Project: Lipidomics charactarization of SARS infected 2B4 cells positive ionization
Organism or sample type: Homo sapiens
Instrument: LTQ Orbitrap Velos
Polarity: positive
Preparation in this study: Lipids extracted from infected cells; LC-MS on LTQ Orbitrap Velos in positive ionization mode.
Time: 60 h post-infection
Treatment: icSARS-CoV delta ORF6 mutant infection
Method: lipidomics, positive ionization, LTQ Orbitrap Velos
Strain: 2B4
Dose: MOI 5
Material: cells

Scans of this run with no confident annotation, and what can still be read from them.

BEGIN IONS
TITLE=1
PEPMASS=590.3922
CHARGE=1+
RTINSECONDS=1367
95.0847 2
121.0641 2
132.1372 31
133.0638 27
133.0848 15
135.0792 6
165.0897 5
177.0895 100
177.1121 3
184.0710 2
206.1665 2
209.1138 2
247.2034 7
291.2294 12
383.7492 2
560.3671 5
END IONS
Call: Low-mass fragments fit 133.0848 C6H13O3+, 132.1372 C7H18NO+. Often a marker: 133.0848 (polyethylene glycol unit); isomers are possible.

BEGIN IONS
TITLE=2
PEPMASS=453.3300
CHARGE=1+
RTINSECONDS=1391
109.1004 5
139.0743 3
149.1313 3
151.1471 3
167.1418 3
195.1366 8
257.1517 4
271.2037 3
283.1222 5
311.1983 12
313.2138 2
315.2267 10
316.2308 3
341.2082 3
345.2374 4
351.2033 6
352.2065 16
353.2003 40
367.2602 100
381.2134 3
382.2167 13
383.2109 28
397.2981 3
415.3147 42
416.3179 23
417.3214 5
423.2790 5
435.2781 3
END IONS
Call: Ion formula probably C30H45O3+.

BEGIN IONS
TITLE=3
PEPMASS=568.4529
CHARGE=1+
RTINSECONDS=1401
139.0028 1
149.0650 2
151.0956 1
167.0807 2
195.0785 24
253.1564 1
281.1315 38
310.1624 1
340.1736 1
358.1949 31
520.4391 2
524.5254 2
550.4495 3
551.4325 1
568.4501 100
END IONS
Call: Ion formula probably C33H62NO6+. This scan alone may not settle the call.

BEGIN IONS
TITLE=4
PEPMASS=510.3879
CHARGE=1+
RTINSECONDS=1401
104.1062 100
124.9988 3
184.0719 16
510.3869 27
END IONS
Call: Probably LPC O-18:0, C26H56NO6P, as [M+H]+.
Peaks: 104.1062 C5H14NO+; 184.0719 C5H15NO4P+; 510.3869 C26H57NO6P+ (precursor)

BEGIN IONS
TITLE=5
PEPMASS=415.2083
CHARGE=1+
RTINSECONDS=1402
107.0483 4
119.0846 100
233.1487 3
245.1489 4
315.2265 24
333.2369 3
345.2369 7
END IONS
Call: Ion formula probably C24H31O6+.
Structure candidates for C24H30O6 [M+H]+, most likely first: CCc1ccc(C2OC3COC(c4ccc(CC)cc4)OC3C(C(O)CO)O2)cc1 0.13; Dimethyldibenzylidene sorbitol, Cc1ccc(C2OC3COC(c4ccc(C)c(C)c4)OC3C(C(O)CO)O2)cc1C 0.09; other 0.78
Peaks: 107.0483 C7H7O+; 119.0846 C9H11+

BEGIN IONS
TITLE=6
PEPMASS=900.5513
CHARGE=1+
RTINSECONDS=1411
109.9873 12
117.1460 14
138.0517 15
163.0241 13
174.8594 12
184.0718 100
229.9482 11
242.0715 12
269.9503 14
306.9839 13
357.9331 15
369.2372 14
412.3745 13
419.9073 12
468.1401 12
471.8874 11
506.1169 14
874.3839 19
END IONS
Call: Ion formula probably C47H83NO13P+. This ion alone may not settle the call.
Peaks: 184.0718 C5H15NO4P+; 369.2372 C17H38O6P+; 412.3745 C25H50NO3+; 506.1169 C20H27O13P+•

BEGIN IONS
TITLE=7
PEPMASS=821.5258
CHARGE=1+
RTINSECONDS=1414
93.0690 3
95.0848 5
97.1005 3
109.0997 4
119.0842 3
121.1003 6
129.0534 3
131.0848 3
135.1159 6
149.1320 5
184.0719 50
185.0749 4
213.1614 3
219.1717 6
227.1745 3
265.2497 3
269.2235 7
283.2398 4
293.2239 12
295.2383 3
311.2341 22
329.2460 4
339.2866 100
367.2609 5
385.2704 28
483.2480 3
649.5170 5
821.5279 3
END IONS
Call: Low-mass fragments fit 135.1159 C10H15+, 121.1003 C9H13+.

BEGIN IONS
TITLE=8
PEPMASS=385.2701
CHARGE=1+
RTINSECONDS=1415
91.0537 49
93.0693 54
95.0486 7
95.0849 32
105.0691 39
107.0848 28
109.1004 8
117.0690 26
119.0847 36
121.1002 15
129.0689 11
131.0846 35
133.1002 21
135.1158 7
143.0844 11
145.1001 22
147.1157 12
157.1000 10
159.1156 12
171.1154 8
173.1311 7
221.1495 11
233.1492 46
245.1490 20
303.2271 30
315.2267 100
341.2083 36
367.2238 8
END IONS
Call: Ion formula C25H37O3+; adduct and structure open.
Peaks: 91.0537 C7H7+; 93.0693 C7H9+; 95.0486 C6H7O+; 95.0849 C7H11+; 105.0691 C8H9+; 107.0848 C8H11+; 109.1004 C8H13+; 117.0690 C9H9+; 119.0847 C9H11+; 121.1002 C9H13+; 129.0689 C10H9+; 131.0846 C10H11+; 133.1002 C10H13+; 135.1158 C10H15+; 143.0844 C11H11+; 145.1001 C11H13+; 147.1157 C11H15+; 157.1000 C12H13+; 159.1156 C12H15+; 171.1154 C13H15+; 173.1311 C13H17+; 341.2083 C22H29O3+ (C3H8 lost)

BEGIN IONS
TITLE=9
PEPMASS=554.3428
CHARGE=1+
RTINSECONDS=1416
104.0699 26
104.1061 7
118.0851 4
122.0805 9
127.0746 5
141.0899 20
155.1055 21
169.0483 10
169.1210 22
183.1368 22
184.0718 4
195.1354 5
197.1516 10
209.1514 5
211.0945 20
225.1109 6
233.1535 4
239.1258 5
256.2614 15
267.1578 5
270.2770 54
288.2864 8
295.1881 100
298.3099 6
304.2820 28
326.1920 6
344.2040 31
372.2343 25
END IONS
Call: Ranked ion formulas (unconfirmed): C33H48NO6+ 0.78. Assuming C33H48NO6+: main product ions: 372.2343 C19H34NO6+, 344.2040 C17H30NO6+, 304.2820 C17H38NO3+, 295.1881 C17H27O4+, 288.2864 C17H38NO2+, 270.2770 C17H36NO+, 267.1578 C15H23O4+, 256.2614 C16H34NO+, 239.1258 C13H19O4+, 225.1109 C12H17O4+, 211.0945 C11H15O4+, 209.1514 C13H21O2+, 197.1516 C12H21O2+, 183.1368 C11H19O2+, 169.1210 C10H17O2+, 169.0483 C8H9O4+, 155.1055 C9H15O2+, 141.0899 C8H13O2+, 127.0746 C7H11O2+, 122.0805 C4H12NO3+, 118.0851 C5H12NO2+, 104.1061 C5H14NO+, 104.0699 C4H10NO2+.

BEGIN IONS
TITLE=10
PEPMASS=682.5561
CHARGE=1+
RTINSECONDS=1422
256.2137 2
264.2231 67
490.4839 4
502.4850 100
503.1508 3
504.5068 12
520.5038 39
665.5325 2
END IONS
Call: Ion formula probably C40H76NO7+. This scan alone may not settle the call.

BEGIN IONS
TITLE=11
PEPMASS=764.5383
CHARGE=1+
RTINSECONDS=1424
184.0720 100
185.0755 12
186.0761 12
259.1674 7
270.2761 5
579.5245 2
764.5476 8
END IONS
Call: Ion formula probably C40H79NO10P+. This scan alone may not settle the call.
Peaks: 184.0720 C5H15NO4P+; 259.1674 C17H23O2+; 270.2761 C17H36NO+

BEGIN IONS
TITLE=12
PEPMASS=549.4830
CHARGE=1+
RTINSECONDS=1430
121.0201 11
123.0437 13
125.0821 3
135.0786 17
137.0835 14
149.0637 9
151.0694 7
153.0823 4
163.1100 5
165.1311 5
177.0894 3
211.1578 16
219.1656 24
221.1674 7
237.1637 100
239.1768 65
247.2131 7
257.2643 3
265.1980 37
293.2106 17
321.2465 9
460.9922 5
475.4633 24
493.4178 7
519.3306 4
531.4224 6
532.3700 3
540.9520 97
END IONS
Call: Ion formula C35H65O4+; adduct and structure open. This scan alone may not settle the call.

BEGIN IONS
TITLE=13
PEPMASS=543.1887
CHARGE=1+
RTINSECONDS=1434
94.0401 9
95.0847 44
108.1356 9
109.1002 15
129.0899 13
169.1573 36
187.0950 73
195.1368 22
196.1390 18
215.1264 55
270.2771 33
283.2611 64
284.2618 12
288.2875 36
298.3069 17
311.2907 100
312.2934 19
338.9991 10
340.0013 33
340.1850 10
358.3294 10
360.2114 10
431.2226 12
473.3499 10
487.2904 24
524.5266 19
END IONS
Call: Low-mass fragments fit 169.1573 C11H21O+, 129.0899 C7H13O2+, 109.1002 C8H13+, 95.0847 C7H11+.

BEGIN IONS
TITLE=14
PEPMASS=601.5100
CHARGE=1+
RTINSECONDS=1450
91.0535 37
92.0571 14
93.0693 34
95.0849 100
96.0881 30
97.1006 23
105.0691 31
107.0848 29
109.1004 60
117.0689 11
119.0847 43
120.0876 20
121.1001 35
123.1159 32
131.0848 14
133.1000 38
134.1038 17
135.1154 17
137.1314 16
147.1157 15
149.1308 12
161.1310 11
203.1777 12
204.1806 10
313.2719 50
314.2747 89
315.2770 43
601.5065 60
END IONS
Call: Low-mass fragments fit 161.1310 C12H17+, 149.1308 C11H17+, 147.1157 C11H15+, 137.1314 C10H17+, 135.1154 C10H15+, 133.1000 C10H13+, 131.0848 C10H11+, 123.1159 C9H15+, 121.1001 C9H13+, 119.0847 C9H11+, 117.0689 C9H9+, 109.1004 C8H13+, 107.0848 C8H11+, 105.0691 C8H9+, 97.1006 C7H13+, 95.0849 C7H11+, 93.0693 C7H9+, 91.0535 C7H7+. Often a marker: 91.0535 (benzyl or tropylium); isomers are possible.

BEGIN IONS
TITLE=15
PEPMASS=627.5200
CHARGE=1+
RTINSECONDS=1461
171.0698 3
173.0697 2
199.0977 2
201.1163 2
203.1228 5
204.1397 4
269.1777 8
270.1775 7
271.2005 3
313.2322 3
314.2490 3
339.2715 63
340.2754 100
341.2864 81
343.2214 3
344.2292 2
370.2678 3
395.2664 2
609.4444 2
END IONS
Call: Ion formula probably C41H69O4+. What was isolated is the M+2 isotope of that ion.

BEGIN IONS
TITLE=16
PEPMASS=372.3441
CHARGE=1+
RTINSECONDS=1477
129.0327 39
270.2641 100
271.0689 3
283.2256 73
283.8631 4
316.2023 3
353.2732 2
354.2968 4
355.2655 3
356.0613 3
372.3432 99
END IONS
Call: Ion formula probably C22H46NO3+. This scan alone may not settle the call. Much of the strong signal is not assigned to this ion.

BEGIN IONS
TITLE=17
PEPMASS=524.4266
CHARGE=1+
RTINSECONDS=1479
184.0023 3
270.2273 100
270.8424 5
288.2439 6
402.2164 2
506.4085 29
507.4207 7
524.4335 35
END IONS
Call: Ion formula probably C31H58NO5+. This scan alone may not settle the call. Much of the strong signal is not assigned to this ion.

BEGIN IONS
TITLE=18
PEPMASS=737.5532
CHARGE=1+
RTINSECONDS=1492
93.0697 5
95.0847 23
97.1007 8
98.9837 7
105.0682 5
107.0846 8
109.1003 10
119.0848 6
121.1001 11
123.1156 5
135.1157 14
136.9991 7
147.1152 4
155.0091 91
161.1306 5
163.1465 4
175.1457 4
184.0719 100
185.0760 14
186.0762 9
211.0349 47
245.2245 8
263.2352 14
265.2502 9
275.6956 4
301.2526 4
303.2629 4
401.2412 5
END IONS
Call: Tentatively the lipid PE-Cer 40:5;O2 (C42H77N2O6P, [M+H]+).
Peaks: 93.0697 C7H9+; 95.0847 C7H11+; 97.1007 C7H13+; 98.9837 H4O4P+; 105.0682 C8H9+; 107.0846 C8H11+; 109.1003 C8H13+; 119.0848 C9H11+; 121.1001 C9H13+; 123.1156 C9H15+; 135.1157 C10H15+; 136.9991 C3H6O4P+; 147.1152 C11H15+; 155.0091 C3H8O5P+; 161.1306 C12H17+; 184.0719 C5H15NO4P+; 211.0349 C6H12O6P+; 245.2245 C18H29+; 263.2352 C18H31O+; 265.2502 C18H33O+; 303.2629 C16H35N2O3+

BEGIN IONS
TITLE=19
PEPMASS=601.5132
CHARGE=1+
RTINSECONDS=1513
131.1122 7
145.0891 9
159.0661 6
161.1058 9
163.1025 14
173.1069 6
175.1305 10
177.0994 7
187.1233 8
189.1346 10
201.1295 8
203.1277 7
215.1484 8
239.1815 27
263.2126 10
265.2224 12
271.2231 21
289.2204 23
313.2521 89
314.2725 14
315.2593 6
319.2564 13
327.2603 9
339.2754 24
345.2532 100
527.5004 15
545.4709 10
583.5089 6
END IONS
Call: Ion formula C39H69O4+; adduct and structure open. This scan alone may not settle the call.
